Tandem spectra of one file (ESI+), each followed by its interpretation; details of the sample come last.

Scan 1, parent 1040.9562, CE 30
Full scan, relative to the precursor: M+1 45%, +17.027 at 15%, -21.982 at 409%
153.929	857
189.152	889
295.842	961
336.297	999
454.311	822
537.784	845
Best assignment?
Tentative composition C67H126NO6+. This scan alone may not settle the call. Much of the strong signal is not assigned to this ion. Eluted at 21.5 min.

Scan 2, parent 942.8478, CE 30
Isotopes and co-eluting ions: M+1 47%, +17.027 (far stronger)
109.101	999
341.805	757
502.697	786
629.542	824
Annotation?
Tentative composition C60H112NO6+. Eluted at 21.5 min.

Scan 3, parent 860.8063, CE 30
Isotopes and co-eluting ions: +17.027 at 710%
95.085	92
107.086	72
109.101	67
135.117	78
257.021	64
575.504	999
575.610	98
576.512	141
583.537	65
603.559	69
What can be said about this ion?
Ion C55H106NO5+, likely [M+NH4]+ of C55H102O5; structure open. Eluted at 21.5 min.
Peak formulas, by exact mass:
- 575.610 C40H79O+
- 575.504 C37H67O4+
- 135.117 C10H15+
- 109.101 C8H13+
- 107.086 C8H11+
- 95.085 C7H11+

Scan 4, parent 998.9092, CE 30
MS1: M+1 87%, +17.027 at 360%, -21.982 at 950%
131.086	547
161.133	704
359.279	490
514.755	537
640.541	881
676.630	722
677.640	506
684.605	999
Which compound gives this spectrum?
Tentative composition C64H120NO6+. Eluted at 21.5 min.
Peak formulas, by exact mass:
- 684.605 C45H80O4+•
- 640.541 C42H72O4+•
- 359.279 C20H39O5+
- 131.086 C10H11+

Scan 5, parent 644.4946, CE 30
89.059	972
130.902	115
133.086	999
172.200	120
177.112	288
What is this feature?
Tentatively CCCCCCCCCCCCOCCOCCOCCOCCOCCOCCOCCOCCOCCOCCO or a related isomer (C32H66O11, [M+NH4]+). Class: Organooxygen compounds. Eluted at 21.5 min.
Peak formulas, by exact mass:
- 177.112 C8H17O4+
- 133.086 C6H13O3+
- 89.059 C4H9O2+
Candidates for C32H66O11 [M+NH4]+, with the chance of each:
- CCCCCCCCCCCCOCCOCCOCCOCCOCCOCCOCCOCCOCCOCCO (0.52)
- CCCCCCOCCOCCOCCOCCOCCOCCOCCOCCOCCOCCOCCCCCC (0.10)
- CCCCCCCOCCOCCOCCOCCOCCOCCOCCOCCOCCOCCOCCCCC (0.03)
- something else (0.35)

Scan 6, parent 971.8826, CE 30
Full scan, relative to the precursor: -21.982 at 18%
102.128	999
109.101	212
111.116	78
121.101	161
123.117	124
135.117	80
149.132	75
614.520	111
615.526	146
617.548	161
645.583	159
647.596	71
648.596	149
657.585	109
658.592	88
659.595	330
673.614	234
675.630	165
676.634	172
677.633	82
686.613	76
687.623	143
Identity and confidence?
Composition C62H116NO6+; not identified further. Class: Glycerolipids. The selected precursor is its M+1 isotope peak. Eluted at 21.5 min.

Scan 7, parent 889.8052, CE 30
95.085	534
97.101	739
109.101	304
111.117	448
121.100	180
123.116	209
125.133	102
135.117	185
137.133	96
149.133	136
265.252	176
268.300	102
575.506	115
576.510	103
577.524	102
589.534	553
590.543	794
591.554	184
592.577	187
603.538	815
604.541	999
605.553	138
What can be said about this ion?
Tentative composition C56H106NO6+. The spectrum may be mixed. Eluted at 21.5 min.

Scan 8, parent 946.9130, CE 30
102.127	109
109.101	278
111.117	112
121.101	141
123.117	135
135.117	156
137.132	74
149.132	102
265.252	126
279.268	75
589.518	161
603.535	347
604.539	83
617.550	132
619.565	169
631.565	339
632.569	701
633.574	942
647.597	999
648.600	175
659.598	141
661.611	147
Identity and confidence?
By mass alone: 149.132 C11H17+, 137.132 C10H17+, 135.117 C10H15+, 123.117 C9H15+, 121.101 C9H13+, 111.117 C8H15+, 109.101 C8H13+, 102.127 C6H16N+. The spectrum may be mixed. Eluted at 21.5 min.

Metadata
Species: Caenorhabditis elegans
MS platform: Thermo Orbitrap ID-X Tribrid
Genotype: wild type
Method: positive mode lipidomics, C18
Material: whole worms (day 1 adults)
Medium: NGM plates with OP50, 51 mM NaCl
Time: day 1 adult
This injection: sample source: C.Elegans tissue
Study: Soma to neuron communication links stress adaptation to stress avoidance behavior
